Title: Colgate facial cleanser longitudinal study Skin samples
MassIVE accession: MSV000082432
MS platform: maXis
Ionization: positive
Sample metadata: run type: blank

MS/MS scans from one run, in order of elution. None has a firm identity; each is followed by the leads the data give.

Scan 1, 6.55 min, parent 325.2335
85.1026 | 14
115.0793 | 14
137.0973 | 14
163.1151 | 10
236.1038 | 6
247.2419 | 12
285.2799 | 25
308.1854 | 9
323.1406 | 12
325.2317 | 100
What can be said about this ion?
Composition C17H34NaO4+; not identified further. This ion alone may not settle the call.

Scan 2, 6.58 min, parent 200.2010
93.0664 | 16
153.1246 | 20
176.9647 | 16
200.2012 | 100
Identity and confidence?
Ion formula probably C12H26NO+.

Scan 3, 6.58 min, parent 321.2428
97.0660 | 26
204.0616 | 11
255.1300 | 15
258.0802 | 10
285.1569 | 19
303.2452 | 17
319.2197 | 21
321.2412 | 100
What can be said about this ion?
Ion formula probably C20H33O3+. This scan alone may not settle the call.

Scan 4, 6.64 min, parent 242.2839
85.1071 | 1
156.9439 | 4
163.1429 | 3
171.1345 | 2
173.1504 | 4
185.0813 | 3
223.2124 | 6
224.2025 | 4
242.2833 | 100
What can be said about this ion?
Ion formula probably C16H36N+.

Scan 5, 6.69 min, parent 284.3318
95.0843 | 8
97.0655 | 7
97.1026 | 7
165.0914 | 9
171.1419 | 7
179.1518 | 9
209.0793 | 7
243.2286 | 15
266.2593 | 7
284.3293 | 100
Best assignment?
Ion formula probably C19H42N+. This scan alone may not settle the call.

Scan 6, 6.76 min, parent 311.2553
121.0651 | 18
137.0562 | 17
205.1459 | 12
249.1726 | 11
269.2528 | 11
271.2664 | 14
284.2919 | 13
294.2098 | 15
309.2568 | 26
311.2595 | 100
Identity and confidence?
Ion formula probably C19H35O3+. This scan alone may not settle the call.

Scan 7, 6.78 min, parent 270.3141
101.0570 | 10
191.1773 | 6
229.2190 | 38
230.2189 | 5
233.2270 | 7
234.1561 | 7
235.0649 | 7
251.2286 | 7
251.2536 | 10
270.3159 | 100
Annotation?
Ion formula probably C18H40N+.

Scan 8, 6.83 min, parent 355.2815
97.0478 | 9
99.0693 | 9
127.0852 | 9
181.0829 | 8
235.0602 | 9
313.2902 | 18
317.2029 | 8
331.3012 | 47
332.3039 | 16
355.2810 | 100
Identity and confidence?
Composition C21H39O4+; not identified further. This scan alone may not settle the call.

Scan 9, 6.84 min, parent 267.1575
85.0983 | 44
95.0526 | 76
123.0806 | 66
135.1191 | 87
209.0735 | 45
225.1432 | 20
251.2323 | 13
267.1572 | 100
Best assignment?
Ion formula probably C15H23O4+. This scan alone may not settle the call.

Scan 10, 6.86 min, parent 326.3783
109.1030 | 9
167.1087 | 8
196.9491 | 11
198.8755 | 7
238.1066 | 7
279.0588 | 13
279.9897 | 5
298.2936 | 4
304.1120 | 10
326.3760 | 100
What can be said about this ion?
Composition C22H48N+; not identified further. This scan alone may not settle the call.

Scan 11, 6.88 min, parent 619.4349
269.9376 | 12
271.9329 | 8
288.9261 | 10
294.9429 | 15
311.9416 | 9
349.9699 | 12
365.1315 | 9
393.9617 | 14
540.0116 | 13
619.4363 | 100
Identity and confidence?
Ion formula probably C31H64NaO10+. This ion alone may not settle the call.

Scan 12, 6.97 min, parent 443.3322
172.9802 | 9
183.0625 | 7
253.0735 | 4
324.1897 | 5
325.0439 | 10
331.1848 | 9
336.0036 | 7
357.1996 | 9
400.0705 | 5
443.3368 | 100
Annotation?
Ion formula probably C23H48NaO6+. This ion alone may not settle the call.

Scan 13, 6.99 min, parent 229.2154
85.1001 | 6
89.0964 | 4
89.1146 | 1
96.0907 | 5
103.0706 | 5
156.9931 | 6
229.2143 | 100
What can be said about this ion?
Ion C14H29O2+, likely [M+H]+ of C14H28O2; structure open.

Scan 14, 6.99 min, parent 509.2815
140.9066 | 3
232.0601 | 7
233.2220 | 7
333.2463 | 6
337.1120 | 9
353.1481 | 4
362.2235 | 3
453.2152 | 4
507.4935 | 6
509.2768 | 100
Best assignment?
Ion formula probably C29H43NaO4P+. This ion alone may not settle the call.

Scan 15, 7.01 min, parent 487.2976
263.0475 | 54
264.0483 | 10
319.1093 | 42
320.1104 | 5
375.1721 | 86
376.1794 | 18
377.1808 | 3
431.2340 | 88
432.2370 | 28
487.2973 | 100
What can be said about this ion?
Tentatively CC(C)(C)c1cc2c(c(C(C)(C)C)c1)OP(=O)(O)Oc1c(cc(C(C)(C)C)cc1C(C)(C)C)C2 (C29H43O4P, [M+H]+). Class: Organic phosphoric acids and derivatives. Confidence 0.56.
Structure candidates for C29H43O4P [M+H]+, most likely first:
  CC(C)(C)c1cc2c(c(C(C)(C)C)c1)OP(=O)(O)Oc1c(cc(C(C)(C)C)cc1C(C)(C)C)C2: 56%
  COP1(=O)Oc2c(cc(C(C)(C)C)cc2C(C)(C)C)-c2cc(C(C)(C)C)cc(C(C)(C)C)c2O1: 3%
  CC(C)(C)c1cc(C(C)(C)C)c2cc1Cc1cc(c(C(C)(C)C)cc1C(C)(C)C)OP(=O)(O)O2: 3%
  something else: 38%
Peaks:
  319.1093 = C17H20O4P+
  375.1721 = C21H28O4P+
  431.2340 = C25H36O4P+ (loss of C4H8)
  487.2973 = precursor

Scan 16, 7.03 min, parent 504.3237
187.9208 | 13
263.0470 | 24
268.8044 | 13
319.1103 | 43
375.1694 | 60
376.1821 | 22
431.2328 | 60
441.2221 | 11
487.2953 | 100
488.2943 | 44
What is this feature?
Ion formula probably C29H47NO4P+. Confidence 0.57.
Peaks:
  319.1103 = C17H20O4P+
  375.1694 = C21H28O4P+
  431.2328 = C25H36O4P+ (loss of C4H11N)
  487.2953 = C29H44O4P+ (loss of NH3)
  488.2943 = C28H43NO4P+ (loss of CH4)

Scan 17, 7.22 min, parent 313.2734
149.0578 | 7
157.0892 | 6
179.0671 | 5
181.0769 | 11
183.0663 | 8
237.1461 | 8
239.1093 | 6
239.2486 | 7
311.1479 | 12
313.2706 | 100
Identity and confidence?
Ion formula probably C19H37O3+. This scan alone may not settle the call.

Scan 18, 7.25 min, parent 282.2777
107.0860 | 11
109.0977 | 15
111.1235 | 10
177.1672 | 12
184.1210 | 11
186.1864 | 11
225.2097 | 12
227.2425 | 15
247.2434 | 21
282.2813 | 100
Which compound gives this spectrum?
Ion formula probably C18H36NO+.

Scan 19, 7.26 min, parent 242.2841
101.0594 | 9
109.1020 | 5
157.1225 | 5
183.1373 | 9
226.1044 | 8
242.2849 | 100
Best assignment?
Ion formula probably C16H36N+.

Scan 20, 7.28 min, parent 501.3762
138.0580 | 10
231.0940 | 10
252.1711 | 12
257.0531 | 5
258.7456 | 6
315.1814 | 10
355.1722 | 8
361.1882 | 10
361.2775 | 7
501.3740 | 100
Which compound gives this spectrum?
Composition C26H54NaO7+; not identified further. This ion alone may not settle the call.

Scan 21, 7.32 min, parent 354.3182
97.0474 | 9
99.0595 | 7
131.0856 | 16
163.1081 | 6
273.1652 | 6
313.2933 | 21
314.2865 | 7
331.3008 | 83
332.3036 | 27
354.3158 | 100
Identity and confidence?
Fragments with one fitting formula: 131.0856 C10H11+. Formula: undetermined. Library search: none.

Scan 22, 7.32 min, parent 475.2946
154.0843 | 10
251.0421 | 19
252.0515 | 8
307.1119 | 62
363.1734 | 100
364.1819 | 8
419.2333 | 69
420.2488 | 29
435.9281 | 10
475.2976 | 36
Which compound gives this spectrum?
Ion C28H44O4P+, likely [M+H]+ of C28H43O4P; structure open. This scan alone may not settle the call. Confidence 0.71.
Structure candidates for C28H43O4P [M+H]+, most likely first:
  CC(C)(C)CC(C)(C)c1ccc(OP(=O)(O)Oc2ccc(C(C)(C)CC(C)(C)C)cc2)cc1: 31%
  bis(4-octylphenyl) hydrogen phosphate, CCCCCCCCc1ccc(OP(=O)(O)Oc2ccc(CCCCCCCC)cc2)cc1: 8%
  bis(2,4-ditert-butylphenyl) hydrogen phosphate, CC(C)(C)c1ccc(OP(=O)(O)Oc2ccc(C(C)(C)C)cc2C(C)(C)C)c(C(C)(C)C)c1: 3%
  something else: 58%
Peaks:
  363.1734 = C20H28O4P+
  419.2333 = C24H36O4P+ (loss of C4H8)
  475.2976 = precursor

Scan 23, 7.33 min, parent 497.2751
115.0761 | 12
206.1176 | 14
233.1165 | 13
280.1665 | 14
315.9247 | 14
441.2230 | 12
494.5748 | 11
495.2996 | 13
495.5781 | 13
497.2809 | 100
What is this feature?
Ion formula probably C28H43NaO4P+. This ion alone may not settle the call.

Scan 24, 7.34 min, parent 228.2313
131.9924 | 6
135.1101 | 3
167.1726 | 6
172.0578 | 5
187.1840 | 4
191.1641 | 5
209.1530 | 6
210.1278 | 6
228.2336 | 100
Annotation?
Ion formula probably C14H30NO+. This scan alone may not settle the call.

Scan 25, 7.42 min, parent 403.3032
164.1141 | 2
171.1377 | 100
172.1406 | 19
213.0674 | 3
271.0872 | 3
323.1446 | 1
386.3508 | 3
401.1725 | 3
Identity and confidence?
Tentatively Triethylene glycol bis(2-ethylhexanoate), CCCCC(CC)C(=O)OCCOCCOCCOC(=O)C(CC)CCCC or a related isomer (C22H42O6, [M+H]+). Confidence 0.63.
Structure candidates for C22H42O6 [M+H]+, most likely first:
  Triethylene glycol bis(2-ethylhexanoate), CCCCC(CC)C(=O)OCCOCCOCCOC(=O)C(CC)CCCC: 49%
  CCCCC(CC)C(=O)OC(C)OCCOC(C)OC(=O)C(CC)CCCC: 5%
  CCCC(CCC)C(=O)OCCOCCOCCOC(=O)C(CCC)CCC (in silico): 3%
  something else: 43%
Peaks:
  171.1377 = C10H19O2+

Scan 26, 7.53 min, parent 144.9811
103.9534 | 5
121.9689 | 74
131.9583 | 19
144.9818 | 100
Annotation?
Reads as inorganic or metal-containing ion. Confidence 0.80.

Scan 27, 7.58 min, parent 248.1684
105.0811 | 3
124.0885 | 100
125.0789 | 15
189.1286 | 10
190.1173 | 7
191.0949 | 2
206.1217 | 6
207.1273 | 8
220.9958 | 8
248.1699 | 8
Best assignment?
Tentative formulas, best first: C12H26NO2S+ (49% of fragment height). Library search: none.

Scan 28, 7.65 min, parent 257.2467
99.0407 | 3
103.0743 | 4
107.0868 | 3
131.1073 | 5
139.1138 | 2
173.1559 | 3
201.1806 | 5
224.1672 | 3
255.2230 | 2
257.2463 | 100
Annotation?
Ion C16H33O2+, likely [M+H]+ of C16H32O2; structure open.

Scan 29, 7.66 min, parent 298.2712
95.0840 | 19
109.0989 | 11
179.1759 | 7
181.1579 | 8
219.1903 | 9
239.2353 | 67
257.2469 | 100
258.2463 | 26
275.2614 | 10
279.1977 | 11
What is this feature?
Composition C18H36NO2+; not identified further. This scan alone may not settle the call. Confidence 0.91.
Peaks:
  181.1579 = C12H21O+
  239.2353 = C16H31O+ (loss of C2H5NO)
  257.2469 = C16H33O2+ (loss of C2H3N)

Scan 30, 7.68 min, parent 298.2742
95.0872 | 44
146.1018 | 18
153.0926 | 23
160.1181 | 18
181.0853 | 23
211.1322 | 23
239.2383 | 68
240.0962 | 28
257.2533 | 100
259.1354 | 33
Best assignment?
Ion formula probably C18H36NO2+. Much of the strong signal is not assigned to this ion.

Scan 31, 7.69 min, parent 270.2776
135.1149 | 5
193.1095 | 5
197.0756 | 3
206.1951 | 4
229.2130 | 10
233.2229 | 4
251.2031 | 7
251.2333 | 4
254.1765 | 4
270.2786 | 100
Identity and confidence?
Ion formula probably C17H36NO+. This scan alone may not settle the call.

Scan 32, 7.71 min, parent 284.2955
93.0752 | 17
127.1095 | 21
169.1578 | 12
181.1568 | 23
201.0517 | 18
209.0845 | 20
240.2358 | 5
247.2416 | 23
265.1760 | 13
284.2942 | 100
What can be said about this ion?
Ion formula probably C18H38NO+.

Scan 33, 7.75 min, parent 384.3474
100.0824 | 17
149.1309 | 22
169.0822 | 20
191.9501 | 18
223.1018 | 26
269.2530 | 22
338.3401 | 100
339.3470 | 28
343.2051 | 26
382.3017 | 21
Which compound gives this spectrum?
Ion formula probably C23H46NO3+.

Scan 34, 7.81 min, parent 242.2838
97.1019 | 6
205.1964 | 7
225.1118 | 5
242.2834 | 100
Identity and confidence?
Ion formula probably C16H36N+.
